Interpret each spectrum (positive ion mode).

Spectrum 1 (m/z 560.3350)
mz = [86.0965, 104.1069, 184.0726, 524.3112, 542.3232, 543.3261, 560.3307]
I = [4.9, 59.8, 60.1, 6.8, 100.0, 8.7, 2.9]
ion = ["C5H12N+", "C5H14NO+", "C5H15NO4P+", "C28H47NO6P+ (loss of 2 H2O)", "C28H49NO7P+ (loss of H2O)", "", "C28H51NO8P+ (precursor)"]
Assignment: Likely the lipid LPC 20:4;O (C28H50NO8P, [M+H]+). tR 44.7 min.

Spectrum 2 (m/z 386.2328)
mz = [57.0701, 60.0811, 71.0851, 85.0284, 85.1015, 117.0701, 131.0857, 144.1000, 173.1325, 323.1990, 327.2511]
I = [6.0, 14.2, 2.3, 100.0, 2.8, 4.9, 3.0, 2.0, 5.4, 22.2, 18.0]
ion = ["C4H9+", "", "", "C4H5O2+", "", "C9H9+", "", "", "C13H17+", "C22H27O2+ (loss of CH5NO2)", ""]
Assignment: Likely formula C23H28O4 ([M+NH4]+, ion C23H32NO4+). This scan alone may not settle the call. tR 44.8 min.
Chance of each structure for C23H28O4 [M+NH4]+: CC(C(=O)O)c1ccc(CCCCCc2ccc(C(C)C(=O)O)cc2)cc1 (48%); 2-[4-[7-[4-(carboxymethyl)phenyl]heptyl]phenyl]acetic acid, O=C(O)Cc1ccc(CCCCCCCc2ccc(CC(=O)O)cc2)cc1 (8%); CC(C(=O)O)c1ccc(CC(C)(C)Cc2ccc(C(C)C(=O)O)cc2)cc1 (4%); something else (40%)

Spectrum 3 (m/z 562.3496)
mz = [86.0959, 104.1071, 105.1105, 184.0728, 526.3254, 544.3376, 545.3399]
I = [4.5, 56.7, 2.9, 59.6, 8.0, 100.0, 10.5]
ion = ["C5H12N+", "C5H14NO+", "", "C5H15NO4P+", "", "C28H51NO7P+ (loss of H2O)", ""]
Assignment: Likely the lipid PC 20:2 (C28H52NO8P, [M+H]+). tR 44.9 min.

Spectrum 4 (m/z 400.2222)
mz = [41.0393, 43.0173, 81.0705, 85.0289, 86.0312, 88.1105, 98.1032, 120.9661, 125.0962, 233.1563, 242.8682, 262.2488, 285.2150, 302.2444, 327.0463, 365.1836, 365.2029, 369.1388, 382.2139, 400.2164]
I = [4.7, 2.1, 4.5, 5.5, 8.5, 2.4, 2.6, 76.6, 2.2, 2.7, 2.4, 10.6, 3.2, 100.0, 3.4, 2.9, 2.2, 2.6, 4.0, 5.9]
ion = ["C3H5+", "", "C6H9+", "C4H5O2+", "", "", "", "", "", "", "", "C16H33NNa+", "", "C18H33NNaO+ (loss of H3PO4)", "", "", "", "", "", ""]
Assignment: A weak lead: SPBP 18:2;O2, C18H36NO5P, [M+Na]+. tR 45.0 min.

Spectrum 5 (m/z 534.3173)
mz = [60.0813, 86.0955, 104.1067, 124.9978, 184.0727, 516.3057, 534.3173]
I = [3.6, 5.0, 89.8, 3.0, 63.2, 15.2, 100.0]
ion = ["C3H10N+", "C5H12N+", "C5H14NO+", "", "C5H15NO4P+", "C26H47NO7P+ (loss of H2O)", "C26H49NO8P+ (precursor)"]
Assignment: Likely the lipid PC 18:2 (C26H48NO8P, [M+H]+). tR 45.1 min.

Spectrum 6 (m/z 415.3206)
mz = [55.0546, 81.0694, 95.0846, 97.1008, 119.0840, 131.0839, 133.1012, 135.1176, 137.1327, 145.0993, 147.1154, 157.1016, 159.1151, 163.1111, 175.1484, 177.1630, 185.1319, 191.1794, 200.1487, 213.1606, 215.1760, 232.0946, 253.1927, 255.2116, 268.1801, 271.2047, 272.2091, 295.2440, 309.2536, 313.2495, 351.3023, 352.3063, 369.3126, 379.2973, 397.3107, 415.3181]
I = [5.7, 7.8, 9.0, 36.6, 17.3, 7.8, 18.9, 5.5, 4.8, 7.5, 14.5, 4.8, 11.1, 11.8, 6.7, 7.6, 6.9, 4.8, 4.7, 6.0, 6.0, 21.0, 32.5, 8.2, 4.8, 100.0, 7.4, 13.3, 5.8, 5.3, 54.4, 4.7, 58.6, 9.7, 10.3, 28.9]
ion = ["C4H7+", "C6H9+", "C7H11+", "C7H13+", "", "", "C10H13+", "", "C10H17+", "", "", "C12H13+", "", "C11H15O+", "C13H19+", "C13H21+", "C14H17+", "C14H23+", "", "", "", "", "", "", "", "C19H27O+", "", "", "", "", "C26H39+ (loss of CH2O2 + H2O)", "", "", "C27H39O+ (loss of 2 H2O)", "C27H41O2+ (loss of H2O)", "C27H43O3+ (precursor)"]
Assignment: Likely formula C27H42O3 ([M+H]+, ion C27H43O3+). tR 45.1 min.
Chance of each structure for C27H42O3 [M+H]+: CC1CCC(C(C)C2CCC3C4CC=C5CC(O)CCC5(C)C4CCC23C)OC1=O (7%); CC(C)CC=CC(C(=O)O)C1CCC2C3CC=C4CC(O)CCC4(C)C3CCC12C (in silico) (4%); something else (89%)

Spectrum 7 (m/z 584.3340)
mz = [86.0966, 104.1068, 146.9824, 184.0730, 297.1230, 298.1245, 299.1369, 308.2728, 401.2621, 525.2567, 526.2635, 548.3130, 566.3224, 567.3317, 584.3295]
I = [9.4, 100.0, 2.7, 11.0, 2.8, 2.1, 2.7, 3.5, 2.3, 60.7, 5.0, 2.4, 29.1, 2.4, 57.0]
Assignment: Losses from the precursor: H2O to 566.3224. Low-mass fragments fit 104.1068 C5H14NO+, 86.0966 C5H12N+. Candidate ion formulas, none certain: C32H46N3O7+, score 0.13. tR 45.2 min.

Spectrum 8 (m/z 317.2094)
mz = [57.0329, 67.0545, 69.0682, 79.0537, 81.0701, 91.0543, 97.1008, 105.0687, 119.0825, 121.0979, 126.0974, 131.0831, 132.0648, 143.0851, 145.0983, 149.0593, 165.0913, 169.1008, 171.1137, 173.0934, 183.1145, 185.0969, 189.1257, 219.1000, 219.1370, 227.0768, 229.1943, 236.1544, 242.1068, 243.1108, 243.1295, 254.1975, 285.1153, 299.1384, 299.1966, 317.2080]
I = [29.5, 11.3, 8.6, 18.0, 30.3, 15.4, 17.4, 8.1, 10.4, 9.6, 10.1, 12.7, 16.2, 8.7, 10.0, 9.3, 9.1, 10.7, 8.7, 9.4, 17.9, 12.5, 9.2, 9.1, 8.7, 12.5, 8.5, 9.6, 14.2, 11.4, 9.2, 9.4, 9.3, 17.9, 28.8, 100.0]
ion = ["C3H5O+", "C5H7+", "", "C6H7+", "C6H9+", "C7H7+", "C7H13+", "C8H9+", "", "", "", "", "", "C11H11+", "", "C9H9O2+", "C10H13O2+", "C13H13+", "", "C10H14NaO+", "", "", "", "", "C14H19O2+ (loss of C4H11NaO)", "", "C17H25+ (loss of CH5NaO3)", "", "", "", "", "", "", "", "C18H28NaO2+ (loss of H2O)", "C18H30NaO3+ (precursor)"]
Assignment: Tentative composition C18H30NaO3+. tR 45.2 min.

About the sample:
Organism: Homo sapiens
MS platform: 6545 Q-TOF LC/MS
Title: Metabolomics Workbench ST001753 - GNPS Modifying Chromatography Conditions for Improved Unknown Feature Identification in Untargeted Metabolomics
Keywords: GNPS
Repository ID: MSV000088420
